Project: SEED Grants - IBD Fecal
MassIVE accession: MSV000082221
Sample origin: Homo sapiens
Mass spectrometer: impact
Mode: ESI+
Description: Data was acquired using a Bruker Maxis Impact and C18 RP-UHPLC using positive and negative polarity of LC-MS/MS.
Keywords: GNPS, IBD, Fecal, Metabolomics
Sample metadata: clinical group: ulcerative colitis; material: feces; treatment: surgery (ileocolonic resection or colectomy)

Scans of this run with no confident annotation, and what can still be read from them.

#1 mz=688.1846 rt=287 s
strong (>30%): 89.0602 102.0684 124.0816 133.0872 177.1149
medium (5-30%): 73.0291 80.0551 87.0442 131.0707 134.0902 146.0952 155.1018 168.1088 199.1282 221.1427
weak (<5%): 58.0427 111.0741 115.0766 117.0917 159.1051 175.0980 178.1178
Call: Fragments with one fitting formula: 146.0952 C10H12N+, 87.0442 C4H7O2+.

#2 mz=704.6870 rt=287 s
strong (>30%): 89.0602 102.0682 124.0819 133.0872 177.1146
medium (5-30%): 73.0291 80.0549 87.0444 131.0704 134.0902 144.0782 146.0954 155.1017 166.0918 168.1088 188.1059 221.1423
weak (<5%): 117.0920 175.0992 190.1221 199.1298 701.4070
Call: Fragments with one fitting formula: 146.0954 C10H12N+, 87.0444 C4H7O2+.

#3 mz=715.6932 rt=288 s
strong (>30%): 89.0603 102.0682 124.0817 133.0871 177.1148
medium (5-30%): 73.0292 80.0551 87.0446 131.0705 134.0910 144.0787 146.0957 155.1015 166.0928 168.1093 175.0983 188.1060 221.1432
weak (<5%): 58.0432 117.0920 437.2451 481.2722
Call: Fragments with one fitting formula: 146.0957 C10H12N+, 87.0446 C4H7O2+.

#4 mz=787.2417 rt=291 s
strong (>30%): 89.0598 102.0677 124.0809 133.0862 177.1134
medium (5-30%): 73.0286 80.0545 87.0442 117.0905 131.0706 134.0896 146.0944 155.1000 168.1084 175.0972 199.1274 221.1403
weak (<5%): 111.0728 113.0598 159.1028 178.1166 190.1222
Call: Fragments with one fitting formula: 89.0598 C4H9O2+, 87.0442 C4H7O2+, 73.0286 C3H5O2+. Often a marker: 89.0598 (polyethylene glycol unit); isomers are possible.

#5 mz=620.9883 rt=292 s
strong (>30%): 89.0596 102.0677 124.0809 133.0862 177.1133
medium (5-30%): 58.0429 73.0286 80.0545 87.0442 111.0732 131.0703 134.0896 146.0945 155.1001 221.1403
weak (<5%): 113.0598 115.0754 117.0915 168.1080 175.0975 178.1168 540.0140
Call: Fragments with one fitting formula: 89.0596 C4H9O2+, 87.0442 C4H7O2+, 73.0286 C3H5O2+. Often a marker: 89.0596 (polyethylene glycol unit); isomers are possible.

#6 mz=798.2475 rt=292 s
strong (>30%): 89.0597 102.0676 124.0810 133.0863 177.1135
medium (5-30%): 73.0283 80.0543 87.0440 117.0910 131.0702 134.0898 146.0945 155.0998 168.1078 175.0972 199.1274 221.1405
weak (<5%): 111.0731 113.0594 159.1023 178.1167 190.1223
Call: Fragments with one fitting formula: 117.0910 C6H13O2+, 89.0597 C4H9O2+, 87.0440 C4H7O2+, 73.0283 C3H5O2+. Often a marker: 89.0597 (polyethylene glycol unit); isomers are possible.

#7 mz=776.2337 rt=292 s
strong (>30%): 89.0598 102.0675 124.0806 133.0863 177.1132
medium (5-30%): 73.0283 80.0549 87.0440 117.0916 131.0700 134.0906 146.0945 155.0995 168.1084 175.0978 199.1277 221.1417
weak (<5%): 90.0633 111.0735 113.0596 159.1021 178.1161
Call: Fragments with one fitting formula: 89.0598 C4H9O2+, 87.0440 C4H7O2+, 73.0283 C3H5O2+. Often a marker: 89.0598 (polyethylene glycol unit); isomers are possible.

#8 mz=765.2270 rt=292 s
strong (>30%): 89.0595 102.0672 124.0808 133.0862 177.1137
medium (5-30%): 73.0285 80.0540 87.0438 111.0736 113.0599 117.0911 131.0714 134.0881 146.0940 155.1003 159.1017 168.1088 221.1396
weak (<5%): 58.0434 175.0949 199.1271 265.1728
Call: Fragments with one fitting formula: 117.0911 C6H13O2+, 113.0599 C6H9O2+, 89.0595 C4H9O2+, 87.0438 C4H7O2+, 73.0285 C3H5O2+. Often a marker: 89.0595 (polyethylene glycol unit); isomers are possible.

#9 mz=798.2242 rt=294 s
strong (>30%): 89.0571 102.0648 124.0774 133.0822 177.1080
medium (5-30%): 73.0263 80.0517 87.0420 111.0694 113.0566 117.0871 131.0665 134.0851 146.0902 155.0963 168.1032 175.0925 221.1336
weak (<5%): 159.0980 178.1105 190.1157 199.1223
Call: Fragments with one fitting formula: 87.0420 C4H7O2+, 73.0263 C3H5O2+.

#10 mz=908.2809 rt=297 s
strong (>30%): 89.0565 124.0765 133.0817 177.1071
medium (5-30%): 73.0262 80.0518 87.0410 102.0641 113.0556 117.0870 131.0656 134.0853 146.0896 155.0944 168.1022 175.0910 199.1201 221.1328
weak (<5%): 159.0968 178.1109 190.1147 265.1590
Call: Fragments with one fitting formula: 146.0896 C5H12N3O2+, 102.0641 C3H8N3O+.

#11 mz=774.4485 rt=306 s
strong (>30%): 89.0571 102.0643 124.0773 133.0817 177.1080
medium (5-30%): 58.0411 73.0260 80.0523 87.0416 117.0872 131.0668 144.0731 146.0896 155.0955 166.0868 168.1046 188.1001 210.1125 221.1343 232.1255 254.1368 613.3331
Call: Fragments with one fitting formula: 146.0896 C5H12N3O2+, 102.0643 C3H8N3O+.

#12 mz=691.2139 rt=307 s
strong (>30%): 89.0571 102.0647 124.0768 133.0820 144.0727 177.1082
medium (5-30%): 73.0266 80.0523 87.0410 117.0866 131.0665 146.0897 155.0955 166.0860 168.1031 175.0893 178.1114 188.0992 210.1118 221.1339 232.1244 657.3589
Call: Fragments with one fitting formula: 146.0897 C5H12N3O2+, 73.0266 C3H5O2+.

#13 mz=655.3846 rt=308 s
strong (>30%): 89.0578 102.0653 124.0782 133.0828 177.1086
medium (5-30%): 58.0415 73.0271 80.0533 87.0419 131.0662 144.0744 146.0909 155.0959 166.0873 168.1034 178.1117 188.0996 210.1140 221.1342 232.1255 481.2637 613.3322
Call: Fragments with one fitting formula: 144.0744 C5H10N3O2+, 89.0578 C4H9O2+, 87.0419 C4H7O2+, 73.0271 C3H5O2+. Often a marker: 89.0578 (polyethylene glycol unit); isomers are possible.

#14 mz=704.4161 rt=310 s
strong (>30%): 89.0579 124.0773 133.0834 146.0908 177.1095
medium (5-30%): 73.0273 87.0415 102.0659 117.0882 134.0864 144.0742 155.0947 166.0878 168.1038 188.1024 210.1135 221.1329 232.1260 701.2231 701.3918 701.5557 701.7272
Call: Fragments with one fitting formula: 144.0742 C5H10N3O2+, 89.0579 C4H9O2+, 73.0273 C3H5O2+. Often a marker: 89.0579 (polyethylene glycol unit); isomers are possible.

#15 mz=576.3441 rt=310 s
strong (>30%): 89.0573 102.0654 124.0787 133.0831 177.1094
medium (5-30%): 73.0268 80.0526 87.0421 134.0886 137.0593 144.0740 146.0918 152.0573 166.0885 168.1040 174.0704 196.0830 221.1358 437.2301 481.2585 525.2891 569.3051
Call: Fragments with one fitting formula: 144.0740 C5H10N3O2+, 87.0421 C4H7O2+, 73.0268 C3H5O2+.

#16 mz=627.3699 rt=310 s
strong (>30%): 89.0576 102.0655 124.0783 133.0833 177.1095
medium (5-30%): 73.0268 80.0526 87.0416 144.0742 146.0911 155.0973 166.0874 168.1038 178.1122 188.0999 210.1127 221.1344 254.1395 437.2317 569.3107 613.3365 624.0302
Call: Fragments with one fitting formula: 144.0742 C5H10N3O2+, 89.0576 C4H9O2+, 73.0268 C3H5O2+. Often a marker: 89.0576 (polyethylene glycol unit); isomers are possible.

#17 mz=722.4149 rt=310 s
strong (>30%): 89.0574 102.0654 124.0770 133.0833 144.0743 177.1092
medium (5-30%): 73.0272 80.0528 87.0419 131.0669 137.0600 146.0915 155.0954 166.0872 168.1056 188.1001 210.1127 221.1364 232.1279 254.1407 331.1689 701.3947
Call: Fragments with one fitting formula: 144.0743 C5H10N3O2+, 89.0574 C4H9O2+, 87.0419 C4H7O2+, 73.0272 C3H5O2+. Often a marker: 89.0574 (polyethylene glycol unit); isomers are possible.

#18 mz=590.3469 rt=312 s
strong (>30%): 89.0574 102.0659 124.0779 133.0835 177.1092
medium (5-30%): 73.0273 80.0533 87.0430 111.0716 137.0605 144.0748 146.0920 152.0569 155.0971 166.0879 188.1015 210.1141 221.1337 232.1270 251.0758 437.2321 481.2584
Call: Fragments with one fitting formula: 87.0430 C4H7O2+, 73.0273 C3H5O2+.

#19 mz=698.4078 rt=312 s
strong (>30%): 89.0578 [C4H9O2+] 124.0781 133.0836 177.1103 [C8H17O4+]
medium (5-30%): 73.0264 [C3H5O2+] 80.0531 87.0436 [C4H7O2+] 102.0664 117.0870 131.0668 144.0743 146.0914 166.0869 175.0917 188.1012 210.1135 221.1339 232.1273 695.7905 695.9846 696.1891 696.3912
Call: Best ion formula, uncertain: C36H60NO12+. The call may need more than this one scan. Estimated probability 0.60.

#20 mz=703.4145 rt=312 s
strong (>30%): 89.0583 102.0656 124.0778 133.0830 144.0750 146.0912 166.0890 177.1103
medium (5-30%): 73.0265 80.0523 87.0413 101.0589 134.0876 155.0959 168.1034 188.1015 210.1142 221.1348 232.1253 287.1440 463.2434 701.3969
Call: Fragments with one fitting formula: 89.0583 C4H9O2+, 73.0265 C3H5O2+. Often a marker: 89.0583 (polyethylene glycol unit); isomers are possible.

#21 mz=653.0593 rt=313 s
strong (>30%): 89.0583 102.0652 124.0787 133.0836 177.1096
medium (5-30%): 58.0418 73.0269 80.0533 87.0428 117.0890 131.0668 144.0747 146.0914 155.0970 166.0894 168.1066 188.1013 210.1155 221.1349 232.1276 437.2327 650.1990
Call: Fragments with one fitting formula: 89.0583 C4H9O2+, 87.0428 C4H7O2+, 73.0269 C3H5O2+. Often a marker: 89.0583 (polyethylene glycol unit); isomers are possible.

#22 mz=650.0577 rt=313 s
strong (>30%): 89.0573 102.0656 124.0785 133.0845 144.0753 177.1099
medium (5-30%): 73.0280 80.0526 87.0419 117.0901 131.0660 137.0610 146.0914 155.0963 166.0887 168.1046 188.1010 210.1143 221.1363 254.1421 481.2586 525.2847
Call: Fragments with one fitting formula: 87.0419 C4H7O2+, 73.0280 C3H5O2+.
